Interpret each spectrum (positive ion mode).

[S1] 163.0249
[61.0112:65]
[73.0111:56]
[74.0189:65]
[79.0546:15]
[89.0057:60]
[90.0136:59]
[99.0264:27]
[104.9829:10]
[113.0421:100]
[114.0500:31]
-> Best ion formula, uncertain: C6H11OS2+. Retention time: 9.4 min.
Possible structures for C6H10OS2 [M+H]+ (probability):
0.19 thiosulfinate, CC=CS[S+]([O-])C=CC
0.81 none of these
Assigned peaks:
61.0112 C2H5S+
73.0111 C3H5S+
79.0546 C6H7+
89.0057 C3H5OS+
99.0264 C5H7S+
104.9829 C3H5S2+
113.0421 C6H9S+

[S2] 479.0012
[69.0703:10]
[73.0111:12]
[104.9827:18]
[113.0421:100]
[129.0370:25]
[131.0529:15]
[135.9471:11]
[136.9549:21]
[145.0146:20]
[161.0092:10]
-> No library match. No confident formula. Fragments with one fitting formula: 69.0703 C5H9+. Retention time: 9.1 min.

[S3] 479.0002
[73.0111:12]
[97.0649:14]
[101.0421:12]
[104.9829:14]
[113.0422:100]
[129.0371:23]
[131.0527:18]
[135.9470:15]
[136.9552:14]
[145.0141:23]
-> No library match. No confident formula. Fragments with one fitting formula: 97.0649 C6H9O+. Retention time: 8.7 min.

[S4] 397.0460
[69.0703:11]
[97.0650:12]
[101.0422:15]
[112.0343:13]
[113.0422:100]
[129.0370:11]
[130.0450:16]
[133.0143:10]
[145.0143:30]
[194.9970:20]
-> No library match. Candidate ion formulas, none certain: C14H13N4O8S+, score 0.48. Fragments with one fitting formula: 97.0650 C6H9O+, 69.0703 C5H9+. Retention time: 8.4 min.

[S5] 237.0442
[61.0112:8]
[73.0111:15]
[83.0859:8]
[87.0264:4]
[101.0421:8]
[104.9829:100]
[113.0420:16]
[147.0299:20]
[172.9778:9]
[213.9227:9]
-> Best ion formula, uncertain: C9H17OS3+. Retention time: 9.4 min.
Possible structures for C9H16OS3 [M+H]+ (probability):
0.30 1-Propenyl 1-(1-propenylsulfinyl)propyl disulfide, CC=CSSC(CC)[S+]([O-])C=CC
0.03 3-prop-2-enylsulfinyl-1-(propyldisulfanyl)prop-1-ene, C=CCS(=O)CC=CSSCCC
0.67 none of these
Assigned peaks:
61.0112 C2H5S+
73.0111 C3H5S+
83.0859 C6H11+
87.0264 C4H7S+
101.0421 C5H9S+
104.9829 C3H5S2+
113.0420 C6H9S+
147.0299 C6H11S2+

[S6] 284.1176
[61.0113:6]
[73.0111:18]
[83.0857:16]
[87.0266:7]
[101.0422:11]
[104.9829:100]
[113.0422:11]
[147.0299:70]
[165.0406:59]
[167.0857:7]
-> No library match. No confident formula. Fragments with one fitting formula: 165.0406 C6H5N4O2+, 83.0857 C6H11+. Retention time: 9.5 min.

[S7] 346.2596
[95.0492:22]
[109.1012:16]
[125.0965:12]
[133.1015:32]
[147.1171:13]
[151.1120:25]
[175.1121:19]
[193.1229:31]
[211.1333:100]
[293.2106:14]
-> Best ion formula, uncertain: C18H36NO5+. Retention time: 9.5 min.
Assigned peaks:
95.0492 C6H7O+
109.1012 C8H13+
125.0965 C8H13O+
133.1015 C10H13+
147.1171 C11H15+
151.1120 C10H15O+
175.1121 C12H15O+

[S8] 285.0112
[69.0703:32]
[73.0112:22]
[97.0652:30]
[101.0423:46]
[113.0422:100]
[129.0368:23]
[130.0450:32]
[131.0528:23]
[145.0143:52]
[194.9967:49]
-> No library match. No confident formula. Fragments with one fitting formula: 69.0703 C5H9+. Retention time: 8.7 min.

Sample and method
Acquired on: Q Exactive
Material: Onions
Method: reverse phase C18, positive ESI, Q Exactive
Extract: methanol-water 1:1
Title: Burger ingredients common human diet
Accession: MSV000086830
